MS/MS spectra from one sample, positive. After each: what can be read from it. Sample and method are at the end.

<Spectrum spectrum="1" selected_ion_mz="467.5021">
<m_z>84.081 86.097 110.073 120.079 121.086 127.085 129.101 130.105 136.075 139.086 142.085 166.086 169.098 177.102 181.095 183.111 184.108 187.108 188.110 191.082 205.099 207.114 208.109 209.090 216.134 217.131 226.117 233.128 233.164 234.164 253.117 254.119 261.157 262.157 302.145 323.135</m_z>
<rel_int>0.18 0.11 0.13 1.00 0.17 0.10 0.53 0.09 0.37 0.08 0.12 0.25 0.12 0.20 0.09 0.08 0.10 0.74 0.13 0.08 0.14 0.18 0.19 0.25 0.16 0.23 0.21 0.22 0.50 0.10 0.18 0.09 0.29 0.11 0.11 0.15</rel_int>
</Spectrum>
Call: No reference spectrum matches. No confident formula. By mass alone: 121.086 C5H13O3+, 86.097 C5H12N+, 84.081 C5H10N+. Commonly read as 84.081 (lysine or pipecolate immonium), though other structures fit. Elutes at 4.8 min.

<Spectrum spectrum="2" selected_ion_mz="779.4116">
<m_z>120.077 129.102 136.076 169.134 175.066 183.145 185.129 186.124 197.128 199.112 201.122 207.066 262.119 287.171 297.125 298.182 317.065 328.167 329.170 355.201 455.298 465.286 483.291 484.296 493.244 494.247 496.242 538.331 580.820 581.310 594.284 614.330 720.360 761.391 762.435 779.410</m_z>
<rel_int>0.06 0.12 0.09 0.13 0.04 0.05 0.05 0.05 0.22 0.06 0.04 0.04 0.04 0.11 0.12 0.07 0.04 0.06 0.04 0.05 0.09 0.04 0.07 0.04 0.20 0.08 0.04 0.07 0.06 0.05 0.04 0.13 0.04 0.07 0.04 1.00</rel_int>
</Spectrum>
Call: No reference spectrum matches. No confident formula. By mass alone: 136.076 C8H10NO+. Commonly read as 136.076 (tyrosine immonium), though other structures fit. Elutes at 4.9 min.

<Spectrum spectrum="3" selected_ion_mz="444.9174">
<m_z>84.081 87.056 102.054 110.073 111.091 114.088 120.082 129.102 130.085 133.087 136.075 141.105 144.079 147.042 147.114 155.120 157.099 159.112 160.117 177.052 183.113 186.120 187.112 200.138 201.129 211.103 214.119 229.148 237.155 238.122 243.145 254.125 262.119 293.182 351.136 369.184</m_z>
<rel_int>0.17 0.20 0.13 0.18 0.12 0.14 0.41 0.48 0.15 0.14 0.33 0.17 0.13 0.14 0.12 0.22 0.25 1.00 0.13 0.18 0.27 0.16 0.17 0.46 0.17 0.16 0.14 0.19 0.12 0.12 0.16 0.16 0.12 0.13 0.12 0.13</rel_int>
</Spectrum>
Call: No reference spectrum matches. No confident formula. By mass alone: 111.091 C6H11N2+, 102.054 C4H8NO2+, 87.056 C3H7N2O+, 84.081 C5H10N+. Commonly read as 84.081 (lysine or pipecolate immonium), though other structures fit. Elutes at 4.8 min.

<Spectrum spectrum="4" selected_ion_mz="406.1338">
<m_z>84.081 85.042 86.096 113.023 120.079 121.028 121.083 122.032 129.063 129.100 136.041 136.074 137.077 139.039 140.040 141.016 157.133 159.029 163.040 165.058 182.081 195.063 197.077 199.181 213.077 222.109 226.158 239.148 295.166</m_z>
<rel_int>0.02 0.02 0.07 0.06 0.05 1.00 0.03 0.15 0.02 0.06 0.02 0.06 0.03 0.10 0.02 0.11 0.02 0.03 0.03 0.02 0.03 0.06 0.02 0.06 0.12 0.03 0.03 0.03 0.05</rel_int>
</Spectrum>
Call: C16H24NO11+; most likely C16H20O11 as [M+NH4]+. No structure assigned. Class: Organooxygen compounds. (p = 0.88). Elutes at 4.9 min.
Assigned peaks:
  213.077 C13H11NO2+•
  195.063 C10H11O4+
  139.039 C7H7O3+
  121.028 C7H5O2+
  113.023 C5H5O3+

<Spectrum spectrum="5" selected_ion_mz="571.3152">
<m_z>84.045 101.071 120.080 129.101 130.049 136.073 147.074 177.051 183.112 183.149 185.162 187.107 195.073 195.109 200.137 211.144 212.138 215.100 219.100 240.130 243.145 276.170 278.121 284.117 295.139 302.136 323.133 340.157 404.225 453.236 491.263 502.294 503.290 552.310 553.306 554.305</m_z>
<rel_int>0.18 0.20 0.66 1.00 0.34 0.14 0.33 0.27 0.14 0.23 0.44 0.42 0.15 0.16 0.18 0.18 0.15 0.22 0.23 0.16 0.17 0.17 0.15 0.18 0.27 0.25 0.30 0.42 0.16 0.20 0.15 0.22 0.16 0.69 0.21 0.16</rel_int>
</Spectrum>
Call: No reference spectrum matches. No confident formula. Mass differences fit H2O to 553.306. By mass alone: 101.071 C4H9N2O+, 84.045 C4H6NO+. Commonly read as 84.045 (glutamate or glutamine fragment), though other structures fit. Elutes at 5.1 min.

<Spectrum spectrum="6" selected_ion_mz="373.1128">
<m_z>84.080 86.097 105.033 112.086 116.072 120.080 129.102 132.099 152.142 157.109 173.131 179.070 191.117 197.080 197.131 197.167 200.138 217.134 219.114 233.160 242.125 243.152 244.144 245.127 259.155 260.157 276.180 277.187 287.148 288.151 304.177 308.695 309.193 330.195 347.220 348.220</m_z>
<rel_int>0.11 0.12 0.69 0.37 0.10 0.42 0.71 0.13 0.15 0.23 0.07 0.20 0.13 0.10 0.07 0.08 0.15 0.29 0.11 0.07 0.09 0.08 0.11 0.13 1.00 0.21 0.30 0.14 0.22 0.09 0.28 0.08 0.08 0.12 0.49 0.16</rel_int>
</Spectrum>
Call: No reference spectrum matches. No confident formula. Mass differences fit C6H8O6 to 197.080. By mass alone: 86.097 C5H12N+, 84.080 C5H10N+. Elutes at 4.7 min.

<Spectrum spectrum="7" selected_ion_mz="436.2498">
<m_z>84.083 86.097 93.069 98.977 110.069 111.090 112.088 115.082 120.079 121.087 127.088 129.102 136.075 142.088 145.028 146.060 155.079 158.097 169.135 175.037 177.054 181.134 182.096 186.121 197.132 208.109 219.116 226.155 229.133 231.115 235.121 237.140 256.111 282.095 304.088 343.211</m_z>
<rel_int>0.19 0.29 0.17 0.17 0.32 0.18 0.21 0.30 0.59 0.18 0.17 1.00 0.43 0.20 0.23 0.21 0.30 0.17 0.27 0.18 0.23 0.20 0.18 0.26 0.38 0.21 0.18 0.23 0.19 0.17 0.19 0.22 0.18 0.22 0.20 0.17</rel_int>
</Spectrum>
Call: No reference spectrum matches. No confident formula. By mass alone: 158.097 C11H12N+, 93.069 C7H9+, 86.097 C5H12N+. Commonly read as 86.097 (leucine or isoleucine immonium), though other structures fit. Elutes at 4.9 min.

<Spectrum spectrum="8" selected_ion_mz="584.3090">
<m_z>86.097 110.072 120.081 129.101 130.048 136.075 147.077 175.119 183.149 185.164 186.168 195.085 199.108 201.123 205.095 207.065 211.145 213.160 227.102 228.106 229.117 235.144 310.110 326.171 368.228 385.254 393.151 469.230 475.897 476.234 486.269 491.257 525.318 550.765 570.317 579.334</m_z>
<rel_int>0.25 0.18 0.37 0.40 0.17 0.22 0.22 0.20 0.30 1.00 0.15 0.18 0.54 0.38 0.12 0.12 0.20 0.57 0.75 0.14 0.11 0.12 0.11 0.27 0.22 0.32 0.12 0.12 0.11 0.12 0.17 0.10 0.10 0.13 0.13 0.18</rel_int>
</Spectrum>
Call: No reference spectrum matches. No confident formula. By mass alone: 86.097 C5H12N+. Commonly read as 86.097 (leucine or isoleucine immonium), though other structures fit. Elutes at 5.2 min.

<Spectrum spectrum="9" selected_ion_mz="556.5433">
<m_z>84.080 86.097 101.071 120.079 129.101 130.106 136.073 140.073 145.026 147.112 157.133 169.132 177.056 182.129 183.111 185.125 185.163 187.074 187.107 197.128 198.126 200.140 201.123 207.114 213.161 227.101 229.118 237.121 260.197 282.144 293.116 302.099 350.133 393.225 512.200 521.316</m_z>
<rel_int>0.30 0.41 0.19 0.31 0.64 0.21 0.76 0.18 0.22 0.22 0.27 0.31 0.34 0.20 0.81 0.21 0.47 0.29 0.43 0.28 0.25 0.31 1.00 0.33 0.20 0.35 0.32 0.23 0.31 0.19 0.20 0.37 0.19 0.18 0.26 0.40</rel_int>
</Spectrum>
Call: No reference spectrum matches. No confident formula. By mass alone: 147.112 C6H15N2O2+, 101.071 C4H9N2O+, 86.097 C5H12N+, 84.080 C5H10N+. Commonly read as 86.097 (leucine or isoleucine immonium), 84.080 (lysine or pipecolate immonium), though other structures fit. Elutes at 5.2 min.

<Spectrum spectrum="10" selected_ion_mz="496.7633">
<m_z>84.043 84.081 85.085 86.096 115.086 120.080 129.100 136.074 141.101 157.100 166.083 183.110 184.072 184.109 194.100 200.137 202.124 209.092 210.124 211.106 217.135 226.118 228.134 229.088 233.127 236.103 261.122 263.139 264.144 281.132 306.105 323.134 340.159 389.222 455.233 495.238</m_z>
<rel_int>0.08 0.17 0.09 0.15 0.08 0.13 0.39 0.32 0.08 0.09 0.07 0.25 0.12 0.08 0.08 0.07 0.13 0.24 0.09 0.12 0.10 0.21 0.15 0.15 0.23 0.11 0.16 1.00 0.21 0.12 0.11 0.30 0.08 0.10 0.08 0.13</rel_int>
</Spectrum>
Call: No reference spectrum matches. No confident formula. By mass alone: 157.100 C12H13+, 115.086 C5H11N2O+, 86.096 C5H12N+, 84.081 C5H10N+. Commonly read as 84.081 (lysine or pipecolate immonium), though other structures fit. Elutes at 4.9 min.

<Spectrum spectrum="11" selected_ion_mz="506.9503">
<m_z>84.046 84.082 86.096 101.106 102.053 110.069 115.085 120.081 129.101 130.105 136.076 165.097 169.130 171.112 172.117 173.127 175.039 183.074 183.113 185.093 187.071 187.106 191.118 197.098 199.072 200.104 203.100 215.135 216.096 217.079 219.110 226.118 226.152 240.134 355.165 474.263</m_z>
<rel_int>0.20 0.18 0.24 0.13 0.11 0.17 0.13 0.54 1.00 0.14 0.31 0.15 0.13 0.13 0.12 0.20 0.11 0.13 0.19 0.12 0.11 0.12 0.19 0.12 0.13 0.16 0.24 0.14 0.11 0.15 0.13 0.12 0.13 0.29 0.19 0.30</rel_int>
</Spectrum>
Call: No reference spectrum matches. No confident formula. By mass alone: 102.053 C4H8NO2+, 101.106 C5H13N2+, 86.096 C5H12N+, 84.082 C5H10N+. Commonly read as 86.096 (leucine or isoleucine immonium), 84.082 (lysine or pipecolate immonium), though other structures fit. Elutes at 4.8 min.

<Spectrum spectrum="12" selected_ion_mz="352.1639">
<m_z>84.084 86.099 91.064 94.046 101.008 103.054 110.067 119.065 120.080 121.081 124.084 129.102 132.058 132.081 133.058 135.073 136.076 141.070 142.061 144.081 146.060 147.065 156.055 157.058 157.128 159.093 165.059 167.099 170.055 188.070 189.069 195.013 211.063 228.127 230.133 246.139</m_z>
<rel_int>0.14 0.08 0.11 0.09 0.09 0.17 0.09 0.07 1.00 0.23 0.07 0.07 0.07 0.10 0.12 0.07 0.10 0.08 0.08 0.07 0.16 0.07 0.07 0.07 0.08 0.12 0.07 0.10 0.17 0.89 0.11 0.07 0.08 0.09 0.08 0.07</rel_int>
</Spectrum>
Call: [M+H]+ of C20H21N3O3; a weak lead is H-phe-trp-oh, NC(Cc1ccccc1)C(=O)NC(Cc1c[nH]c2ccccc12)C(=O)O or something close to it. Class: Carboxylic acids and derivatives. (p = 0.58). Elutes at 5.1 min.
Chance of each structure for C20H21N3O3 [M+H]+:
  H-phe-trp-oh, NC(Cc1ccccc1)C(=O)NC(Cc1c[nH]c2ccccc12)C(=O)O (0.34)
  none of these (0.66)
Assigned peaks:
  189.069 C15H9+ loss of C5H13N3O3
  188.070 C11H10NO2+ loss of C9H12N2O
  170.055 C6H8N3O3+ loss of C14H14
  156.055 C9H6N3+ loss of C11H16O3
  146.060 C9H8NO+
  144.081 C10H10N+
  142.061 C5H8N3O2+
  141.070 C11H9+
  136.076 C8H10NO+
  132.081 C9H10N+
  103.054 C8H7+

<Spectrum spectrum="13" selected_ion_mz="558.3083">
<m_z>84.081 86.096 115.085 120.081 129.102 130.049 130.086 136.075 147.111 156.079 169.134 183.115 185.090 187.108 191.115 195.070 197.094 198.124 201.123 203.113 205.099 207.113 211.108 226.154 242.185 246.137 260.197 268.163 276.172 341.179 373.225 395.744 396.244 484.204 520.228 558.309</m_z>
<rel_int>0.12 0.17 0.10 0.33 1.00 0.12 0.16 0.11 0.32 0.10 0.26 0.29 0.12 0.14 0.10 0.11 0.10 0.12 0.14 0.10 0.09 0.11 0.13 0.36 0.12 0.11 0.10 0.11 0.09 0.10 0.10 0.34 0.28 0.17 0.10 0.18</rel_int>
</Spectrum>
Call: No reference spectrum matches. No confident formula. By mass alone: 169.134 C9H17N2O+, 115.085 C5H11N2O+, 86.096 C5H12N+, 84.081 C5H10N+. Commonly read as 86.096 (leucine or isoleucine immonium), though other structures fit. Elutes at 4.9 min.

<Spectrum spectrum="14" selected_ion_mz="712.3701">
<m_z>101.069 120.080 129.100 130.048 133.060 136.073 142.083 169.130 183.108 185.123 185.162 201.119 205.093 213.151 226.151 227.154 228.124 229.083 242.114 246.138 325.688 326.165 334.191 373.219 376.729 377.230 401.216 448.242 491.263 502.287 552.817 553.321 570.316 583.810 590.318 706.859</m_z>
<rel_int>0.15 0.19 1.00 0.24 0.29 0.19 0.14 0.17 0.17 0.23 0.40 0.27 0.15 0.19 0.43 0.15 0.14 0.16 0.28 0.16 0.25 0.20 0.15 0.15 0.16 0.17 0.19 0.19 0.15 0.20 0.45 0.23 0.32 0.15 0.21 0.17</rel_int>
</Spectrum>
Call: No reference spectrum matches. No confident formula. Elutes at 5.1 min.

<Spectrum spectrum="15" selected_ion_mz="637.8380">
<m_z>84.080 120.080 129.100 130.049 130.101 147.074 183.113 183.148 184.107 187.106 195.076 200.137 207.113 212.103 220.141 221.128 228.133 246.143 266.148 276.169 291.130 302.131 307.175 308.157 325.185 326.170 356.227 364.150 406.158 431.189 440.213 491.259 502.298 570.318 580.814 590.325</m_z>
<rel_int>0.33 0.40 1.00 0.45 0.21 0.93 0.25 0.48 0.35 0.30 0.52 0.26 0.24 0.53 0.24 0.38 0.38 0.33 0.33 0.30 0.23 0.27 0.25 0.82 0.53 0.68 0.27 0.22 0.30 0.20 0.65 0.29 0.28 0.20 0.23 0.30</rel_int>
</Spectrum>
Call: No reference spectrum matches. No confident formula. By mass alone: 84.080 C5H10N+. Commonly read as 84.080 (lysine or pipecolate immonium), though other structures fit. Elutes at 5.1 min.

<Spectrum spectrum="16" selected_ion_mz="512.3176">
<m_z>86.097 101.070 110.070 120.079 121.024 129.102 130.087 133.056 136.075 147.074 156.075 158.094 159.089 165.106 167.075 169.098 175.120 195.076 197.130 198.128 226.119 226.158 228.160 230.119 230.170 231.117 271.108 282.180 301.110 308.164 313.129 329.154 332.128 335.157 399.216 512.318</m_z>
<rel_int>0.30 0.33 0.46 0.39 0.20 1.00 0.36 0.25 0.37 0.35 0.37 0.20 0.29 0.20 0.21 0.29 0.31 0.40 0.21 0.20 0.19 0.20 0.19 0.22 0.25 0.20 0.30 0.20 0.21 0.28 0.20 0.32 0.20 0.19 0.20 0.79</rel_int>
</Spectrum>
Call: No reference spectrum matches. No confident formula. By mass alone: 101.070 C4H9N2O+, 86.097 C5H12N+. Commonly read as 86.097 (leucine or isoleucine immonium), though other structures fit. Elutes at 4.8 min.

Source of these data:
Sample origin: Solanum tuberosum
Mass spectrometer: maXis Impact
Study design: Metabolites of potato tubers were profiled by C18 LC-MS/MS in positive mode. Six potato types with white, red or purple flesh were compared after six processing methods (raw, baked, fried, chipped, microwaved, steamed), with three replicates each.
Treatment: Steamed
Material: potato tuber
Flesh color: White
Method: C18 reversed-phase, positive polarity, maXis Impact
Strain: Atlantic
Study: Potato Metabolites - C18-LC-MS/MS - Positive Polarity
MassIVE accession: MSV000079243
